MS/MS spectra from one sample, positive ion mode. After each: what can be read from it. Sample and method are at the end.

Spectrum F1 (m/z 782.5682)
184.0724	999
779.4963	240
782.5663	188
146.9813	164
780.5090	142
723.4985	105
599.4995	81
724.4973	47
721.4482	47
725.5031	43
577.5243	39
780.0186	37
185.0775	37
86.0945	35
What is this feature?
Tentative composition C44H81NO8P+. Class: Glycerophospholipids. Estimated probability 0.76. RT 8.9 min.
Peaks: 782.5663 C44H81NO8P+ precursor; 599.4995 C39H67O4+; 184.0724 C5H15NO4P+

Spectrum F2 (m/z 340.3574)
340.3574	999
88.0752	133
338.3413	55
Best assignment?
Likely formula C22H45NO ([M+H]+, ion C22H46NO+). Estimated probability 0.93. RT 9.4 min.
Peaks: 340.3574 C22H46NO+ precursor; 88.0752 C4H10NO+
Candidates for C22H45NO [M+H]+, with the chance of each: 4-octadecylmorpholine, CCCCCCCCCCCCCCCCCCN1CCOCC1 0.15; N-octadecylbutanamide, CCCCCCCCCCCCCCCCCCNC(=O)CCC 0.04; something else 0.81

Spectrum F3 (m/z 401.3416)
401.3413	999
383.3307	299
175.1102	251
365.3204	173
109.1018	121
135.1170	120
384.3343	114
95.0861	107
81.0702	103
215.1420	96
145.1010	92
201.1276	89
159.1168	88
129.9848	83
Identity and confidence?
[M+H]+ of C27H44O2; probably 7-Oxocholesterol, CC(C)CCCC(C)C1CCC2C3C(=O)C=C4CC(O)CCC4(C)C3CCC12C or a near isomer. Class: Steroids and steroid derivatives. Estimated probability 0.83. RT 8.9 min.
Peaks: 401.3413 C27H45O2+ precursor; 383.3307 C27H43O+; 365.3204 C27H41+; 215.1420 C15H19O+; 201.1276 C14H17O+; 175.1102 C12H15O+; 159.1168 C12H15+; 145.1010 C11H13+; 135.1170 C10H15+; 95.0861 C7H11+; 81.0702 C6H9+
Candidates for C27H44O2 [M+H]+, with the chance of each: 7-Oxocholesterol, CC(C)CCCC(C)C1CCC2C3C(=O)C=C4CC(O)CCC4(C)C3CCC12C 0.40; 5alpha-Cholestane-3,6-dione, CC(C)CCCC(C)C1CCC2C3CC(=O)C4CC(=O)CCC4(C)C3CCC12C 0.12; alfacalcidol, C=C1C(=CC=C2CCCC3(C)C2CCC3C(C)CCCC(C)C)CC(O)CC1O 0.05; CC(C)CCCC(C)C1CCC2C3C(C=O)=C4CC(O)CCC4(C)C3CCC12C 0.05; CC(C)CCCC(C)C1CCC2C3CC=C4CC(O)CC(=O)C4(C)C3CCC12C 0.03; something else 0.35

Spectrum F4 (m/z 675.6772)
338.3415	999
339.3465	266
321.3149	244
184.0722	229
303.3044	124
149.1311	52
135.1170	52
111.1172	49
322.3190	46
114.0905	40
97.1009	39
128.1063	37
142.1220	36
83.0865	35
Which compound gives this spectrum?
Tentative composition C44H87N2O2+. Estimated probability 0.85. RT 9.2 min.
Peaks: 338.3415 C22H44NO+; 321.3149 C22H41O+; 303.3044 C22H39+; 149.1311 C11H17+; 135.1170 C10H15+; 111.1172 C8H15+

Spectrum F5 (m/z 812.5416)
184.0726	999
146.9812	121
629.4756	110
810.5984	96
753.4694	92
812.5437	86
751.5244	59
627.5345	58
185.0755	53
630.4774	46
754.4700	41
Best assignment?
The ion is C44H79NO10P+. Class: Glycerophospholipids. A better scan would help confirm this. Estimated probability 0.92. RT 8.5 min.
Peaks: 812.5437 C44H79NO10P+ precursor; 753.4694 C41H70O10P+; 751.5244 C43H76O8P+; 627.5345 C41H71O4+; 184.0726 C5H15NO4P+

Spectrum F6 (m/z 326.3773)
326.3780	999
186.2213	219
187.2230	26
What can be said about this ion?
[M]+ of C22H48N; probably Didecyl-dimethylammonium, CCCCCCCCCC[N+](C)(C)CCCCCCCCCC or a near isomer. Class: Organonitrogen compounds. A better scan would help confirm this. Estimated probability 0.80. RT 7.3 min.
Peaks: 326.3780 C22H48N+ precursor; 186.2213 C12H28N+
Candidates for C22H48N [M]+, with the chance of each: Didecyl-dimethylammonium, CCCCCCCCCC[N+](C)(C)CCCCCCCCCC 0.80; something else 0.20

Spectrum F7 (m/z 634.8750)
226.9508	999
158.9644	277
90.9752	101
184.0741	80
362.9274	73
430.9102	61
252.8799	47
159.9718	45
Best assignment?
Reads as inorganic or metal-containing ion. Estimated probability 0.80. RT 9.6 min.

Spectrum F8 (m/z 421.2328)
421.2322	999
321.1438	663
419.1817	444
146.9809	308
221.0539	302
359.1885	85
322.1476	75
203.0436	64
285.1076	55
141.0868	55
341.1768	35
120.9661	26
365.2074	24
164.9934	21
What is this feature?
Likely Tri(butoxyethyl)phosphate, CCCCOCCOP(=O)(OCCOCCCC)OCCOCCCC (C18H39O7P, [M+Na]+). Class: Organic phosphoric acids and derivatives. Estimated probability 0.88. RT 6.7 min.
Peaks: 421.2322 C18H39NaO7P+ precursor; 321.1438 C12H27NaO6P+; 285.1076 C10H22O7P+; 221.0539 C6H15NaO5P+; 203.0436 C6H13NaO4P+; 146.9809 C2H5NaO4P+
Candidates for C18H39O7P [M+Na]+, with the chance of each: Tri(butoxyethyl)phosphate, CCCCOCCOP(=O)(OCCOCCCC)OCCOCCCC 0.88; something else 0.12

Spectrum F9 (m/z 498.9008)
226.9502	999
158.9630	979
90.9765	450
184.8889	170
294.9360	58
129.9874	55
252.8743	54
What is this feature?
Probably not a sample metabolite as such: salt cluster ion, C7H3O10F6Na6+. Estimated probability 0.96. RT 10.0 min.

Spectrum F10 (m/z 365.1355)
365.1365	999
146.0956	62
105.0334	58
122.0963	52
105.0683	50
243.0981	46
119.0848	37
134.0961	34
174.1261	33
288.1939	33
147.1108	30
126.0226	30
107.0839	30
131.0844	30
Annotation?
Tentative composition C20H22NaO5+. A better scan would help confirm this. RT 6.7 min.

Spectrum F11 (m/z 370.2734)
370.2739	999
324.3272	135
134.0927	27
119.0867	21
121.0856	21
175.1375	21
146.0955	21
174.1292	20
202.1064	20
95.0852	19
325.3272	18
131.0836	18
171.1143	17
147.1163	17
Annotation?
Tentative composition C24H36NO2+. A better scan would help confirm this. RT 6.8 min.

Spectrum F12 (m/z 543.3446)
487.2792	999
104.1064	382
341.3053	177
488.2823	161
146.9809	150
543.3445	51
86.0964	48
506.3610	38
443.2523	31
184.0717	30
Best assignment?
Losses from the precursor: C4H8 to 487.2792. Low-mass fragments fit 104.1064 C5H14NO+. Possible markers: 104.1064 (choline). No confident formula. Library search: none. RT 7.0 min.

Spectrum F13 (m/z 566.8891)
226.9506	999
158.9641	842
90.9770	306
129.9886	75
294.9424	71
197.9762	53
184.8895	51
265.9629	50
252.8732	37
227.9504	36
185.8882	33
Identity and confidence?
Reads as inorganic or metal-containing ion. Estimated probability 0.80. RT 10.1 min.

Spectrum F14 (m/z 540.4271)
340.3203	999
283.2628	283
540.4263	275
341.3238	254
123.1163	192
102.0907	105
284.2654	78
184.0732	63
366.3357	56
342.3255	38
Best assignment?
Likely formula C31H57NO6 ([M+H]+, ion C31H58NO6+). Class: Fatty Acyls. Estimated probability 0.81. RT 7.3 min.
Peaks: 540.4263 C31H58NO6+ precursor; 366.3357 C23H44NO2+; 340.3203 C21H42NO2+; 283.2628 C18H35O2+; 123.1163 C9H15+; 102.0907 C5H12NO+
Candidates for C31H57NO6 [M+H]+, with the chance of each: CCCCCCCCCCCCCCCC(=O)OCCN1C(C)(C)CC(OC(=O)CCC(=O)O)CC1(C)C (in silico) 0.23; something else 0.77

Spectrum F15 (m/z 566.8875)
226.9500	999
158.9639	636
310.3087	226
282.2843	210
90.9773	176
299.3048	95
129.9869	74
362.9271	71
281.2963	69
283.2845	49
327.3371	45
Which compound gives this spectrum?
Reads as inorganic or metal-containing ion. Estimated probability 0.80. RT 9.6 min.

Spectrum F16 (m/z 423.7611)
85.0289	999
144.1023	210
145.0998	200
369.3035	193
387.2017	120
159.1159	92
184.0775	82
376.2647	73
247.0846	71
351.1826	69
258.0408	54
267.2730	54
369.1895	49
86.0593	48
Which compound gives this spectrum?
Low-mass fragments fit 159.1159 C12H15+, 145.0998 C11H13+, 85.0289 C4H5O2+. No confident formula. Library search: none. RT 7.4 min.

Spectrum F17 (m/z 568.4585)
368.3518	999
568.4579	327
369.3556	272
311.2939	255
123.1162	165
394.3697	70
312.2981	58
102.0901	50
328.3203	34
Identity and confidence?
Likely formula C33H61NO6 ([M+H]+, ion C33H62NO6+). Estimated probability 0.85. RT 7.9 min.
Peaks: 568.4579 C33H62NO6+ precursor; 368.3518 C23H46NO2+; 311.2939 C20H39O2+; 123.1162 C9H15+; 102.0901 C5H12NO+
Candidates for C33H61NO6 [M+H]+, with the chance of each: CCCCCCCCCCCCCCCCCC(=O)OCCN1C(C)(C)CC(OC(=O)CCC(=O)O)CC1(C)C (in silico) 0.21; something else 0.79

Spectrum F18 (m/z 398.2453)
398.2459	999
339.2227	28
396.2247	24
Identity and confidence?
The ion is C26H33NNaO+. Another ion of the same compound would help confirm this. RT 7.5 min.

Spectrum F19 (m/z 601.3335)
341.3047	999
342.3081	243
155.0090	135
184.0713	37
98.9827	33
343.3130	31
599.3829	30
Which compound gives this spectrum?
Probably LPI 18:0, C27H53O12P, as [M+H]+. Estimated probability 0.78. RT 6.9 min.
Peaks: 341.3047 C21H41O3+; 155.0090 C3H8O5P+

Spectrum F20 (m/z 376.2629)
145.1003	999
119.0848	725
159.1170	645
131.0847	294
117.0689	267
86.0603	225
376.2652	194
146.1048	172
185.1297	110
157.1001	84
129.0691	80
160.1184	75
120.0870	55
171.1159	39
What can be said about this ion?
Likely formula C26H33NO ([M+H]+, ion C26H34NO+). Estimated probability 0.88. RT 7.5 min.
Peaks: 376.2652 C26H34NO+ precursor; 159.1170 C12H15+; 157.1001 C12H13+; 145.1003 C11H13+; 131.0847 C10H11+; 129.0691 C10H9+; 119.0848 C9H11+; 117.0689 C9H9+; 86.0603 C4H8NO+

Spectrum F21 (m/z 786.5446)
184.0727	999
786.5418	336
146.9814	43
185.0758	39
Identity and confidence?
Tentative composition C46H77NO7P+. Another ion of the same compound would help confirm this. Estimated probability 0.60. RT 9.6 min.
Peaks: 786.5418 C46H77NO7P+ precursor; 184.0727 C5H15NO4P+

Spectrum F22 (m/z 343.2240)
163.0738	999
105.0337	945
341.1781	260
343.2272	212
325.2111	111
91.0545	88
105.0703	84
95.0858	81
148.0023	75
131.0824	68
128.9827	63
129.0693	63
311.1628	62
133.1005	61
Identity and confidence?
Losses from the precursor: H2O to 325.2111. Low-mass fragments fit 133.1005 C10H13+, 129.0693 C10H9+, 105.0703 C8H9+, 95.0858 C7H11+, 91.0545 C7H7+. Ranked ion formulas (unconfirmed): C17H31N2O5+ (65% of fragment height); C20H32NaO3+ (65% of fragment height). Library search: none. RT 6.7 min.

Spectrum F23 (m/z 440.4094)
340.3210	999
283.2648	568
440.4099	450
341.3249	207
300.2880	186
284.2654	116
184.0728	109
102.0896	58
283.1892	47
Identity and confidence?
Likely formula C27H53NO3 ([M+H]+, ion C27H54NO3+). Class: Fatty Acyls. A better scan would help confirm this. Estimated probability 0.90. RT 7.2 min.
Peaks: 440.4099 C27H54NO3+ precursor; 340.3210 C21H42NO2+; 300.2880 C18H38NO2+
Candidates for C27H53NO3 [M+H]+, with the chance of each: CCCCCCCCCCCCCCCC(=O)OCCN1C(C)(C)CC(O)CC1(C)C (in silico) 0.19; something else 0.81

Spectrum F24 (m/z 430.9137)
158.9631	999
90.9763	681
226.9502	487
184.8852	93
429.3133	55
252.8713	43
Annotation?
Probably not a sample metabolite as such: salt cluster ion, C6H6O12Na7+. Estimated probability 0.84. RT 10.1 min.

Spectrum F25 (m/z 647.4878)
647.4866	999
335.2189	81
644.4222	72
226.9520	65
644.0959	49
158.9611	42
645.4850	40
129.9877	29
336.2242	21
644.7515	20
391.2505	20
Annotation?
Tentative composition C37H68NaO7+. A better scan would help confirm this. RT 9.8 min.

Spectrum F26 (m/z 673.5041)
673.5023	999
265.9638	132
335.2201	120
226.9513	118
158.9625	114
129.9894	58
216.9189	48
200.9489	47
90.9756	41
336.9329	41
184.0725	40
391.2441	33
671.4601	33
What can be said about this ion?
Reads as inorganic or metal-containing ion. Estimated probability 0.80. RT 9.9 min.

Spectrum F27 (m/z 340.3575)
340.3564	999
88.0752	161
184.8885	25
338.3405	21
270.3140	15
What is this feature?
Tentative composition C22H46NO+. Estimated probability 0.57. RT 9.4 min.
Peaks: 340.3564 C22H46NO+ precursor; 270.3140 C18H40N+; 88.0752 C4H10NO+

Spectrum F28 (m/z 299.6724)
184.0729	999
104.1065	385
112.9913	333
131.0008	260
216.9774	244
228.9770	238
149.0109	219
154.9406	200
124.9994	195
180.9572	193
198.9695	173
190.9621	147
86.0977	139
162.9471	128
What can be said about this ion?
No confident formula. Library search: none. RT 7.1 min.

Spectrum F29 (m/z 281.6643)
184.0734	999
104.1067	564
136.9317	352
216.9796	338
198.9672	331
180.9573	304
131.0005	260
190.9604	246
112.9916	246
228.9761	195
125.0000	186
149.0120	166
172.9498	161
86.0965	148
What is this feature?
Reads as inorganic or metal-containing ion. A better scan would help confirm this. Estimated probability 0.55. RT 7.1 min.

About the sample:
Species: Mus musculus
Instrument: impact
Preparation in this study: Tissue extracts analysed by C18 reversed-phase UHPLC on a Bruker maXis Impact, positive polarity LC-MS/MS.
Method: C18 RP-UHPLC positive maXis Impact
Material: uterus
Keywords: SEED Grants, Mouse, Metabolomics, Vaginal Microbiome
